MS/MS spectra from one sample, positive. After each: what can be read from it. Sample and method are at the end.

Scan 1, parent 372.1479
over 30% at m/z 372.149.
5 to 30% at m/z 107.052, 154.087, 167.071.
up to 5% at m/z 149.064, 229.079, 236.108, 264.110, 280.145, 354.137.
Mass differences fit H2O to 354.137. Observed at 3.2 min.

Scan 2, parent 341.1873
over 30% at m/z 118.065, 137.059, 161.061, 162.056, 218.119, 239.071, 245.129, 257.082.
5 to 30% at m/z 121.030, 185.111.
Tentative formulas, best first: C20H25N2O3+ 0.54. The first would be C20H24N2O3 as [M+H]+. If C20H25N2O3+: peaks explained: 245.129 C14H17N2O2+, 239.071 C15H11O3+, 218.119 C13H16NO2+, 162.056 C9H8NO2+, 161.061 C10H9O2+, 137.059 C8H9O2+, 121.030 C7H5O2+, 118.065 C8H8N+. Observed at 3.4 min.

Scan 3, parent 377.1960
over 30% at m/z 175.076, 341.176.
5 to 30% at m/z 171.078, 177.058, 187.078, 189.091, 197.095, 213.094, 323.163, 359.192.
Tentative composition C21H29O6+. Observed at 4.4 min.
Peak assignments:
  175.076: C11H11O2+
  177.058: C10H9O3+
  187.078: C12H11O2+
  189.091: C12H13O2+
  197.095: C14H13O+
  213.094: C14H13O2+
  323.163: C21H23O3+ (3 H2O lost)
  341.176: C21H25O4+ (2 H2O lost)
  359.192: C21H27O5+ (H2O lost)

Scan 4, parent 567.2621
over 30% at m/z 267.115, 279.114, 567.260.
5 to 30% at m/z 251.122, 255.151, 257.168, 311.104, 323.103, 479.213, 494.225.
No confident match or formula. Observed at 5.8 min.

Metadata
Organism or sample type: Ceratotherium simum simum
MS platform: maXis
Study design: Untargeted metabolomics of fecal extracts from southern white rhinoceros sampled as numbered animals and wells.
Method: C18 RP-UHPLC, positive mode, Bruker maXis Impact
Material: feces
Extract: methanol
Dataset: SD Zoo - TheWilds - Maxis
